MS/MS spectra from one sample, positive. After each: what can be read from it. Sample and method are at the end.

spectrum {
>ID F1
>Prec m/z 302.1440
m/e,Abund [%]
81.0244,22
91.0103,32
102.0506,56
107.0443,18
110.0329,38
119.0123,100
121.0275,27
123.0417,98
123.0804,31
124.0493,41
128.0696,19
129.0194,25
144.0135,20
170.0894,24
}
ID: Fragments with one fitting formula: 123.0804 C8H11O+. Retention time: 1.5 min.

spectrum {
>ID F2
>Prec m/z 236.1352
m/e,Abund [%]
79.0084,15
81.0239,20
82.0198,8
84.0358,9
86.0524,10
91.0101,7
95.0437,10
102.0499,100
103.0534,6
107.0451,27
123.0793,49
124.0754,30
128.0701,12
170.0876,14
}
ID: Fragments with one fitting formula: 128.0701 C6H10NO2+, 124.0754 C7H10NO+. Retention time: 2.1 min.

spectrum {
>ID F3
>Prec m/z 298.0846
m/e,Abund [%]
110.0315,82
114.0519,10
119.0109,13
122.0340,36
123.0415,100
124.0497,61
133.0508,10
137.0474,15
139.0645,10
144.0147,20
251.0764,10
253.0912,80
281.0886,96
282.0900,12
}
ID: Fragments with one fitting formula: 133.0508 C6H5N4+. Retention time: 1.2 min.

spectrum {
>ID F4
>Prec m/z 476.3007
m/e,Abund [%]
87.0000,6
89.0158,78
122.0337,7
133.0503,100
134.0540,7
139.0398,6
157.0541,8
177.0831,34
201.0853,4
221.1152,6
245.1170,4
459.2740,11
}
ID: Best ion formula, uncertain: C27H42NO6+. A better scan would help confirm this. Much of the strong signal is not assigned to this ion. Retention time: 2.4 min.

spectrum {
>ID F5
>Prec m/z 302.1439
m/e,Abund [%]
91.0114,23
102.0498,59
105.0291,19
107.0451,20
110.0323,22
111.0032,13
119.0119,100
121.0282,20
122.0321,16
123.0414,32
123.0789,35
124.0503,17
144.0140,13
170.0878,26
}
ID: Fragments with one fitting formula: 124.0503 C5H6N3O+. Retention time: 1.6 min.

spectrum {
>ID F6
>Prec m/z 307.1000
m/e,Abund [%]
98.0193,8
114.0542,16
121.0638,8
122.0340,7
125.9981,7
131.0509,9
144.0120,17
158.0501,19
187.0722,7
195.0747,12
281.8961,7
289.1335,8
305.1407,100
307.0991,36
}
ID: Unassigned. Retention time: 1.3 min.

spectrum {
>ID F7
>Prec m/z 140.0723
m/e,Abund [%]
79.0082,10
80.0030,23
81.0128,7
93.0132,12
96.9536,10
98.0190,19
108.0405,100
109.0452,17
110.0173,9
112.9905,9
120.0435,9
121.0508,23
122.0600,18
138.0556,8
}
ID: Fragments with one fitting formula: 122.0600 C7H8NO+. Retention time: 1.6 min.

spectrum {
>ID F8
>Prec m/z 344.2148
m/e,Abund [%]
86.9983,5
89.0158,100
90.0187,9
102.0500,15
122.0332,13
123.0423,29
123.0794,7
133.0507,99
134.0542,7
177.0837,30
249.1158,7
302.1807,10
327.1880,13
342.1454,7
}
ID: Neutral losses: NH3 to 327.1880. Fragments with one fitting formula: 133.0507 C6H5N4+. Retention time: 2.2 min.

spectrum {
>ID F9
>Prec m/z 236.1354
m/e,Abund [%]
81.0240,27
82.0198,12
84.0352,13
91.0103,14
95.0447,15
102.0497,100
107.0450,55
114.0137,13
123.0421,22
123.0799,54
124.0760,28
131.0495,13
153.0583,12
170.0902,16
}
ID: Fragments with one fitting formula: 124.0760 C7H10NO+. Retention time: 2.0 min.

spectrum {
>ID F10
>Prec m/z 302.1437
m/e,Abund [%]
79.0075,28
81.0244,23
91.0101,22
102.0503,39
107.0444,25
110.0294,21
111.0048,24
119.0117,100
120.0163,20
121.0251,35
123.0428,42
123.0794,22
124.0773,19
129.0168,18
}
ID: Unassigned. Retention time: 1.8 min.

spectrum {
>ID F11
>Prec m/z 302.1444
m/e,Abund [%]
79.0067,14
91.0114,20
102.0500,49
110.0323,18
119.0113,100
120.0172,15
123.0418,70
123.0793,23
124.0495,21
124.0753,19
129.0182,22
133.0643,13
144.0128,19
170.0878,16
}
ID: No annotation. Retention time: 1.4 min.

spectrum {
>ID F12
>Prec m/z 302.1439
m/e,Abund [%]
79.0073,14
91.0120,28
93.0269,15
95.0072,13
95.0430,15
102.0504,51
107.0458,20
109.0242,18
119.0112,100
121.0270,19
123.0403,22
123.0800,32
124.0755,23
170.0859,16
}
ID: Unknown. Retention time: 1.8 min.

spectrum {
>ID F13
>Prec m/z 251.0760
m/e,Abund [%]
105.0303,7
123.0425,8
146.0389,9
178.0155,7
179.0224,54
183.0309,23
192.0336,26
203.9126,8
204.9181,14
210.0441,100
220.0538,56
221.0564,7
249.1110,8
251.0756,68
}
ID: No annotation. Retention time: 1.2 min.

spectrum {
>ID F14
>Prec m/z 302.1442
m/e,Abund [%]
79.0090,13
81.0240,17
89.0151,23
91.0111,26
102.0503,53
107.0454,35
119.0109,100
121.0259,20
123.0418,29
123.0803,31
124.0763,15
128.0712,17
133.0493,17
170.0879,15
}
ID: Unassigned. Retention time: 2.1 min.

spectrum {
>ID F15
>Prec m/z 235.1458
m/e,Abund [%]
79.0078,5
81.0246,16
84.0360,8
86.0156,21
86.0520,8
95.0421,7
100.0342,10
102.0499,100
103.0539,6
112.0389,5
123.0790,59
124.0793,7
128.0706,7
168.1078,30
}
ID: Fragments with one fitting formula: 128.0706 C6H10NO2+. Retention time: 2.3 min.

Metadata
Species: Pseudo-nitzschia multistriata
Instrument: impact HD
Study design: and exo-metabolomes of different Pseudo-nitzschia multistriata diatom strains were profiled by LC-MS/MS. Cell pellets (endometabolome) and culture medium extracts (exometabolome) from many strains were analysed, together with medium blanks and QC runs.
Material: culture supernatant (exometabolome)
Extract: methanol; C18 solid phase extraction
Title: Pseudo-nitzschia multistriata
